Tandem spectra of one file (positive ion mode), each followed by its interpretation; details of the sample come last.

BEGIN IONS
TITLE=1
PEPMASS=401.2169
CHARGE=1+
55.0545 27 C4H7+
69.0699 14 C5H9+
83.0855 100 C6H11+
97.1012 59 C7H13+
107.0855 15 C8H11+
111.0804 50 C7H11O+
125.0960 70 C8H13O+
129.0909 10 C7H13O2+
157.0858 19 C8H13O3+
167.0702 11 C9H11O3+
171.1014 8 C9H15O3+
175.0964 61 C8H15O4+
189.1121 56 C9H17O4+
213.1120 27 C11H17O4+
227.1276 32 C12H19O4+
330.1095 14
383.2059 11 C20H31O7+
401.2161 84 C20H33O8+ (precursor)
END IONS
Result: Ion formula probably C20H33O8+. Retention 4.5 min.

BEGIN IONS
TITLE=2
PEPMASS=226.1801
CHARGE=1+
67.0543 7 C5H7+
81.0699 17 C6H9+
83.0855 16 C6H11+
93.0698 7 C7H9+
95.0855 14 C7H11+
97.1011 14 C7H13+
107.0855 13 C8H11+
109.1011 7 C8H13+
121.1011 11 C9H13+
125.0960 10 C8H13O+
163.1480 23 C12H19+
167.0701 41
173.1323 7 C13H17+
177.0545 17
180.1745 49 C12H22N+
181.1586 9 C12H21O+
198.1852 9 C12H24NO+
226.1799 100 C13H24NO2+ (precursor)
END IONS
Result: Ion formula probably C13H24NO2+. Retention 4.5 min.

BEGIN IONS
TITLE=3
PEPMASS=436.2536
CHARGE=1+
83.0855 28 C6H11+
97.1012 17 C7H13+
111.0804 19 C7H11O+
125.0960 36 C8H13O+
129.0546 11 C6H9O3+
147.0651 10 C6H11O4+
157.0858 18 C8H13O3+
171.1015 8 C9H15O3+
175.0965 47 C8H15O4+
189.1121 52 C9H17O4+
201.1120 20 C10H17O4+
213.1120 65 C11H17O4+
227.1276 75 C12H19O4+
231.1225 96 C11H19O5+
245.1382 100 C12H21O5+
383.2059 25 C20H31O7+
401.2166 74 C20H33O8+
402.2199 10
END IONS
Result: Ion formula probably C20H38NO9+. Retention 4.5 min.

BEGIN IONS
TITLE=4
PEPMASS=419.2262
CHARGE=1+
83.0855 56 C6H11+
97.1012 33 C7H13+
111.0440 24 C6H7O2+
111.0804 36 C7H11O+
125.0961 65 C8H13O+
129.0545 43 C6H9O3+
147.0651 47 C6H11O4+
167.0701 47 C9H11O3+
168.0736 24
175.0965 67 C8H15O4+
189.1121 73 C9H17O4+
201.1120 66 C10H17O4+
213.1120 84 C11H17O4+
227.1276 95 C12H19O4+
231.1225 95 C11H19O5+
245.1382 100 C12H21O5+
383.2055 30 C20H31O7+
401.2165 66 C20H33O8+
END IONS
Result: Ion formula probably C20H35O9+. Retention 4.5 min.

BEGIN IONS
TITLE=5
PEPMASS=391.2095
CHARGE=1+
57.0702 10 C4H9+
71.0856 15 C5H11+
81.0697 2
95.0854 2
99.0440 2
107.0855 3
109.0647 1
123.0803 2
125.0960 2
137.0596 2
149.0233 91 C8H5O3+
149.0956 1
150.0265 5
167.0338 13 C8H7O4+
167.0702 2
167.1062 2
373.1982 3
391.2089 100 C20H32NaO6+ (precursor)
END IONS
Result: Ion formula probably C20H32NaO6+. Retention 4.5 min.

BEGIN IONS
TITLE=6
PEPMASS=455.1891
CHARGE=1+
59.0494 6 C3H7O+
81.0698 2 C6H9+
89.0596 2 C4H9O2+
93.0698 2 C7H9+
95.0494 2 C6H7O+
95.0854 2 C7H11+
99.0442 2 C5H7O2+
103.0755 2 C5H11O2+
107.0855 2 C8H11+
109.0651 2 C7H9O+
109.1011 2 C8H13+
121.1014 2 C9H13+
123.0805 2 C8H11O+
125.0960 3 C8H13O+
131.0703 7 C6H11O3+
209.0784 3 C9H14NaO4+
210.0819 2
455.1858 100 C20H32NaO10+ (precursor)
END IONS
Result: Tentatively 1,4,7,14,17,20-hexaoxacyclohexacosane-8,13,21,26-tetrone, O=C1CCCCC(=O)OCCOCCOC(=O)CCCCC(=O)OCCOCCO1 (C20H32O10, [M+Na]+). Another ion of the same compound would help confirm this. Retention 4.6 min.

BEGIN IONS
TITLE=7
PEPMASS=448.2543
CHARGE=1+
81.0699 8 C6H9+
95.0855 6 C7H11+
97.1012 10 C7H13+
107.0855 4 C8H11+
123.0804 28 C8H11O+
125.0960 19 C8H13O+
141.0910 8 C8H13O2+
151.0752 6 C9H11O2+
169.0859 5 C9H13O3+
171.1019 4 C9H15O3+
187.0965 12 C9H15O4+
189.1121 23 C9H17O4+
227.1277 100 C12H19O4+
228.1310 9
243.1225 16 C12H19O5+
245.1381 21 C12H21O5+
413.2168 56 C21H33O8+
414.2201 9
END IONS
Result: Ion formula probably C21H38NO9+. Retention 4.6 min.

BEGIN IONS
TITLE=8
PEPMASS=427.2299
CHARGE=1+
55.0545 1 C4H7+
59.0494 9 C3H7O+
81.0698 1 C6H9+
83.0854 1 C6H11+
89.0596 1 C4H9O2+
97.1012 3 C7H13+
99.0440 1 C5H7O2+
107.0855 2 C8H11+
125.0960 4 C8H13O+
183.0997 2 C8H16NaO3+
189.1121 2 C9H17O4+
211.0940 14 C9H16NaO4+
217.1432 5 C11H21O4+
239.1253 4 C11H20NaO4+
245.1383 1 C12H21O5+
267.1201 6 C12H20NaO5+
275.1273 1
427.2296 100 C20H36NaO8+ (precursor)
END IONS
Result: Ion formula probably C20H36NaO8+. Retention 4.6 min.

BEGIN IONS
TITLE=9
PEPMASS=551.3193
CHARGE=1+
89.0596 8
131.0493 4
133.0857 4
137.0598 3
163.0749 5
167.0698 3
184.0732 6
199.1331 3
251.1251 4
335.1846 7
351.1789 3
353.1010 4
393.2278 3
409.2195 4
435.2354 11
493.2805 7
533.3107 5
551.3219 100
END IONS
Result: By mass alone: 137.0598 C8H9O2+, 133.0857 C6H13O3+, 89.0596 C4H9O2+. Formula: undetermined. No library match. Retention 4.6 min.

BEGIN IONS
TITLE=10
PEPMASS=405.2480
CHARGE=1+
55.0545 16 C4H7+
67.0543 11 C5H7+
79.0542 10 C6H7+
81.0699 10 C6H9+
83.0854 23 C6H11+
97.1011 68 C7H13+
107.0855 23 C8H11+
125.0960 99 C8H13O+
143.1066 16 C8H15O2+
153.0909 12 C9H13O2+
171.1014 18 C9H15O3+
189.1120 100 C9H17O4+
217.1432 95 C11H21O4+
227.1276 46 C12H19O4+
245.1381 91 C12H21O5+
369.2267 26 C20H33O6+
387.2376 78 C20H35O7+
388.2407 11
END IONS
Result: Ion formula probably C20H37O8+. Retention 4.6 min.

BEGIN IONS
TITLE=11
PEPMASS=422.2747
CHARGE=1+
55.0546 11 C4H7+
81.0699 9 C6H9+
83.0855 14 C6H11+
97.1012 45 C7H13+
107.0855 19 C8H11+
123.0416 11
125.0960 70 C8H13O+
143.1067 12 C8H15O2+
153.0908 9 C9H13O2+
171.1015 10 C9H15O3+
189.1121 75 C9H17O4+
217.1433 97 C11H21O4+
227.1276 37 C12H19O4+
245.1381 92 C12H21O5+
246.1421 8
369.2272 26 C20H33O6+
387.2376 100 C20H35O7+
388.2408 14
END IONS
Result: Ion formula probably C20H40NO8+. Retention 4.6 min.

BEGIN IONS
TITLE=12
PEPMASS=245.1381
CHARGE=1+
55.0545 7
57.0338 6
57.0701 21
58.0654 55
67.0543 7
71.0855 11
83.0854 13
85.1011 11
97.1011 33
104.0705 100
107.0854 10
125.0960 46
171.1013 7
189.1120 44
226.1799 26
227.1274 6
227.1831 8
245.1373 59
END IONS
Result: Ion formula probably C12H21O5+. Retention 4.6 min.

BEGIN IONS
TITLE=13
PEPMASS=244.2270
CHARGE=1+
55.0545 1 C4H7+
57.0701 3 C4H9+
58.0654 9 C3H8N+
67.0543 1 C5H7+
71.0856 2 C5H11+
81.0698 1 C6H9+
83.0854 2 C6H11+
85.1011 2 C6H13+
97.1011 5 C7H13+
104.0705 17 C4H10NO2+
107.0855 2 C8H11+
125.0960 7 C8H13O+
171.1015 1
180.1746 1 C12H22N+
189.1120 8
226.1799 6
227.1273 1
244.2269 100 C14H30NO2+ (precursor)
END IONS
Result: Ion C14H30NO2+, likely [M+H]+ of C14H29NO2; structure open. Retention 4.6 min.

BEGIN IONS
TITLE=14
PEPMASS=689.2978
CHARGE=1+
73.0284 3 C3H5O2+
73.0647 1 C4H9O+
80.0543 1
87.0440 3 C4H7O2+
89.0596 11 C4H9O2+
95.0491 1 C6H7O+
102.0676 1
124.0804 1
130.0867 1
133.0858 6 C6H13O3+
155.0987 1
167.0699 1 C9H11O3+
177.1119 2 C8H17O4+
199.1254 1
455.1899 1
473.1994 1 C20H34NaO11+
561.2514 1 C24H42NaO13+
689.2969 100 C30H50NaO16+ (precursor)
END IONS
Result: Ion C30H50NaO16+, likely [M+Na]+ of C30H50O16; structure open. Another ion of the same compound would help confirm this. Retention 4.6 min.

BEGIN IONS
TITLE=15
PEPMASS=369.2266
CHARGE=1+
55.0546 9 C4H7+
67.0543 9 C5H7+
72.0808 29
79.0542 6 C6H7+
81.0699 9 C6H9+
83.0855 9 C6H11+
97.1012 30 C7H13+
107.0855 12 C8H11+
123.1168 8 C9H15+
125.0960 50 C8H13O+
143.1067 8 C8H15O2+
153.0909 19 C9H13O2+
171.1016 7 C9H15O3+
189.1121 55 C9H17O4+
227.1272 5 C12H19O4+
277.1798 6 C17H25O3+
337.1065 8
369.2270 100 C20H33O6+ (precursor)
END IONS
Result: Ion formula probably C20H33O6+. Another ion of the same compound would help confirm this. Retention 4.6 min.

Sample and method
Source given for the study: built environment
MS platform: Q Exactive
Preparation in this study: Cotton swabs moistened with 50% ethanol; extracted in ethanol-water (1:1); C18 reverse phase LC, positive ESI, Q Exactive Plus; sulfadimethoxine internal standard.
Material: metal surface swab
Surface location: floor_addIfOfficeOrLab
Extract: 50% ethanol
Method: C18 positive ESI Q Exactive Plus
Setting: teaching building
Project: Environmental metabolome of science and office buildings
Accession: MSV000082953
